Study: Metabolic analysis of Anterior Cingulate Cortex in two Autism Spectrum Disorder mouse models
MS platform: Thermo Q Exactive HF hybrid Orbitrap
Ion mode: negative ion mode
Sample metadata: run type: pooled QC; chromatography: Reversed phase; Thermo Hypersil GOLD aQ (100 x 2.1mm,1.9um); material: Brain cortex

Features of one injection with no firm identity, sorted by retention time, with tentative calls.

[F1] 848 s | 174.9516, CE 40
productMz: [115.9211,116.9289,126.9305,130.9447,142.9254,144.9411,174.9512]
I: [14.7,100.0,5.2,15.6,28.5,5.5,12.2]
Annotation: Likely inorganic or metal-containing ion. (p = 0.80)

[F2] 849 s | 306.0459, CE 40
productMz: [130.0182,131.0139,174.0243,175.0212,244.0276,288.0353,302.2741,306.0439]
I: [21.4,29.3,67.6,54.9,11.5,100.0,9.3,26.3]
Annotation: Losses from the precursor: H2O to 288.0353. Ranked ion formulas (unconfirmed): C14H10ClFN3O2- 0.43.

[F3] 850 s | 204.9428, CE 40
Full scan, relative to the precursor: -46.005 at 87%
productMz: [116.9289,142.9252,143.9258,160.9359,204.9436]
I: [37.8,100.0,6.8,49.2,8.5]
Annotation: Likely inorganic or metal-containing ion. (p = 0.80)

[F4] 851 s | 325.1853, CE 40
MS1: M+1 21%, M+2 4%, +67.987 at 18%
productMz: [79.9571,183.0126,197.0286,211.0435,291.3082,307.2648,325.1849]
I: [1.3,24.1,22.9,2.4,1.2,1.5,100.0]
annotation: [null,"C8H7O3S-","C9H9O3S-","C10H11O3S-",null,null,"precursor"]
Annotation: Tentatively 4-dodecan-6-ylbenzenesulfonic acid, CCCCCCC(CCCCC)c1ccc(S(=O)(=O)O)cc1 or a related isomer (C18H30O3S, [M-H]-). (p = 0.52).
Structure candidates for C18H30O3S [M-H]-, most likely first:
4-dodecan-3-ylbenzenesulfonic acid, CCCCCCCCCC(CC)c1ccc(S(=O)(=O)O)cc1, p=30%
4-dodecan-2-ylbenzenesulfonic acid, CCCCCCCCCCC(C)c1ccc(S(=O)(=O)O)cc1, p=9%
4-dodecan-6-ylbenzenesulfonic acid, CCCCCCC(CCCCC)c1ccc(S(=O)(=O)O)cc1, p=3%
4-(4,6,8-trimethylnonan-3-yl)benzenesulfonic acid, CCC(c1ccc(S(=O)(=O)O)cc1)C(C)CC(C)CC(C)C, p=3%
something else, p=55%

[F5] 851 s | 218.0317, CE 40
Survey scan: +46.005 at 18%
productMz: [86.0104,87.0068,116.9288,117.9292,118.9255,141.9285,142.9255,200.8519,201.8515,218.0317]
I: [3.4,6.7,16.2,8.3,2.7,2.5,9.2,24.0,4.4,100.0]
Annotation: Likely inorganic or metal-containing ion. (p = 0.80)

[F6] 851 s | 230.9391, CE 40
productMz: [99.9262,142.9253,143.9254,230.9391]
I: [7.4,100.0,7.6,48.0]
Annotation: Likely inorganic or metal-containing ion. (p = 0.80)

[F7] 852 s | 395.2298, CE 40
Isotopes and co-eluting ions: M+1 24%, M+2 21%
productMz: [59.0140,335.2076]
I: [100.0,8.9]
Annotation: Ranked ion formulas (unconfirmed): C18H35O9- 0.84. Under C18H35O9-: main product ions: 335.2076 C16H31O7-, 59.0140 C2H3O2-.

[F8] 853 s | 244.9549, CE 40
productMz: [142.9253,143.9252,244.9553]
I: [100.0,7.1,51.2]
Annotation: Likely inorganic or metal-containing ion. (p = 0.65)

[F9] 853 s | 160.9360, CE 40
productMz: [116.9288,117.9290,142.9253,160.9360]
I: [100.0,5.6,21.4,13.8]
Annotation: Likely inorganic or metal-containing ion. (p = 0.80)

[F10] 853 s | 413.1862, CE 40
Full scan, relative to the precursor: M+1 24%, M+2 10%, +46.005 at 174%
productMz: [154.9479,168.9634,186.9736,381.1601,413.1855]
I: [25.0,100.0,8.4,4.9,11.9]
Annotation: Ranked ion formulas (unconfirmed): C17H33O9S- 0.17.

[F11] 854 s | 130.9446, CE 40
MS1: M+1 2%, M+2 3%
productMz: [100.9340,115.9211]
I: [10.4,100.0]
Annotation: Likely inorganic or metal-containing ion. (p = 0.80)

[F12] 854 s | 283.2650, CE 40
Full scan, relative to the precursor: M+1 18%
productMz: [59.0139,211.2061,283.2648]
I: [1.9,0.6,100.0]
annotation: ["C2H3O2-",null,"precursor"]
Annotation: Ion C18H35O2-, likely [M-H]- of C18H36O2; structure open. This scan alone may not settle the call. (p = 0.89).
Structure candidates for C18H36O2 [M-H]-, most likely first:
Palmityl acetate, CCCCCCCCCCCCCCCCOC(C)=O, p=37%
2-(4,4-dimethylpentan-2-yl)-5,7,7-trimethyloctanoic acid, CC(CCC(C(=O)O)C(C)CC(C)(C)C)CC(C)(C)C, p=7%
something else, p=56%

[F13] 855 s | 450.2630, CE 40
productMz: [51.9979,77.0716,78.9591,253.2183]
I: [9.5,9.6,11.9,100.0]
annotation: [null,null,"O3P-","C16H29O2-"]
Annotation: Probably LPE 16:1, C21H42NO7P, as [M-H]-. (p = 0.81)

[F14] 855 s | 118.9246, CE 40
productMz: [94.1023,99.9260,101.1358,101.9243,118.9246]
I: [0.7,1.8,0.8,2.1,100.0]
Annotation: Likely inorganic or metal-containing ion. (p = 0.65)

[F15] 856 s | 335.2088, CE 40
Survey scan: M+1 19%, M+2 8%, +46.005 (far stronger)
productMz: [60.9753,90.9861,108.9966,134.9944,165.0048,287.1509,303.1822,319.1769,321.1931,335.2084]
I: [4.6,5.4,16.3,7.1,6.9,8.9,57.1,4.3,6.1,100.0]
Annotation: Losses from the precursor: CH4O to 303.1822. Ranked ion formulas (unconfirmed): C16H31O7- 0.85. The first would be C16H32O7 as [M-H]-. Under C16H31O7-: fragment formulas: 321.1931 C15H29O7-, 319.1769 C15H27O7-, 303.1822 C15H27O6-, 287.1509 C14H23O6-, 165.0048 C4H5O7-, 134.9944 C3H3O6-.

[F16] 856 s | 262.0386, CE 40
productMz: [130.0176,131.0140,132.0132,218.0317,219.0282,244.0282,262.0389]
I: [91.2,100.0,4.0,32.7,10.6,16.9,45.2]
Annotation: Likely metal adduct ion. (p = 0.60)

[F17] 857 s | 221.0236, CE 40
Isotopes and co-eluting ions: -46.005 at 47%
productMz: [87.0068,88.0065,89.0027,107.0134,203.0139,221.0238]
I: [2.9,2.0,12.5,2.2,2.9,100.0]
annotation: ["CH2F3O-",null,null,null,"C9H3F4O- (H2O lost)","precursor"]
Annotation: Best ion formula, uncertain: C9H5F4O2-. (p = 0.62)

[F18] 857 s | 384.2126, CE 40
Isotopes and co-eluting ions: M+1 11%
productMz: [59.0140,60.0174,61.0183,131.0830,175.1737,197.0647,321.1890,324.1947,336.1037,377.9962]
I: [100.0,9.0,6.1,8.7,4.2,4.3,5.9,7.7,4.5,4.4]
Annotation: No confident match or formula.

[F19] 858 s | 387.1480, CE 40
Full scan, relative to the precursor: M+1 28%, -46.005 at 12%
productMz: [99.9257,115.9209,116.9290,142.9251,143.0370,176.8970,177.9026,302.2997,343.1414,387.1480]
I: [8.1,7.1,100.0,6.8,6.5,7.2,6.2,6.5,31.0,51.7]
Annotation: Probably not a sample metabolite as such: iron adduct ion, FeC17H31O6-. (p = 0.52)

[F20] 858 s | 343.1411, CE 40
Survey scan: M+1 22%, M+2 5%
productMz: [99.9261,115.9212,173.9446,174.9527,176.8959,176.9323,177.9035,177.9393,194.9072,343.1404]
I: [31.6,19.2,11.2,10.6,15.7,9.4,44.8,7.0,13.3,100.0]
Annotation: Likely metal adduct ion. (p = 0.76)

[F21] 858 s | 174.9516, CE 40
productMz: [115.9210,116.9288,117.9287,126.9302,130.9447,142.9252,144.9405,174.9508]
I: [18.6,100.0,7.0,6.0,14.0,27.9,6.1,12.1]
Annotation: Likely inorganic or metal-containing ion. (p = 0.80)

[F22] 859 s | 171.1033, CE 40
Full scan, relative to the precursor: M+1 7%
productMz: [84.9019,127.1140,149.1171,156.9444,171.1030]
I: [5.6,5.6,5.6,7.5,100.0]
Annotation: Ion formula C9H15O3-; adduct and structure open. This scan alone may not settle the call.

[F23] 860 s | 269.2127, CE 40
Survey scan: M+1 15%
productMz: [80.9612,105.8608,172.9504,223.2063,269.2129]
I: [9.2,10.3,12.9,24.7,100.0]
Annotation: Best ion formula, uncertain: C16H29O3-.

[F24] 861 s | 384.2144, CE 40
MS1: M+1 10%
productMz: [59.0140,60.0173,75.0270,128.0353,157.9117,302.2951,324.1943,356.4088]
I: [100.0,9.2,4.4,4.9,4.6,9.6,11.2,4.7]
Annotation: Losses from the precursor: C2H4O2 to 324.1943. Ranked ion formulas (unconfirmed): C18H30N3O6- 0.46.

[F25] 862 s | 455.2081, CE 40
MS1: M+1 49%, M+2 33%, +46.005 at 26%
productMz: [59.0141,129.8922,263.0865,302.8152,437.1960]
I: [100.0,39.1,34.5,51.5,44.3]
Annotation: Best ion formula, uncertain: C26H31O7-.

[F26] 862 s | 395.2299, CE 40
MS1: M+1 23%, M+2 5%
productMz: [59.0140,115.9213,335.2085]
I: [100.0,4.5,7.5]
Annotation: Ranked ion formulas (unconfirmed): C18H35O9- 0.86. Under C18H35O9-: peaks explained: 335.2085 C16H31O7-, 59.0140 C2H3O2-.

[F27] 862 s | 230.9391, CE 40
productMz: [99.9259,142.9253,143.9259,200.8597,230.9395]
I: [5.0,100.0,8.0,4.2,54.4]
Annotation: Likely inorganic or metal-containing ion. (p = 0.80) The spectrum may be mixed.

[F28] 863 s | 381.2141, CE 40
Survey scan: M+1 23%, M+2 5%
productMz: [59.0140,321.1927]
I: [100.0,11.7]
annotation: ["C2H3O2-","C15H29O7- (C2H4O2 lost)"]
Annotation: Best ion formula, uncertain: C17H33O9-. This scan alone may not settle the call. (p = 0.76)

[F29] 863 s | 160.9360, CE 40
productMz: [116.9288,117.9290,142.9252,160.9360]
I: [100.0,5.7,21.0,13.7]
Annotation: Likely inorganic or metal-containing ion. (p = 0.80)

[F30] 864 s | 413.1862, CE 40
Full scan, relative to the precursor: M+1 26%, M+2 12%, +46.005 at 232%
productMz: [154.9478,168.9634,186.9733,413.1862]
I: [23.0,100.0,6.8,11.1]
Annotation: Ranked ion formulas (unconfirmed): C17H33O9S- 0.21.
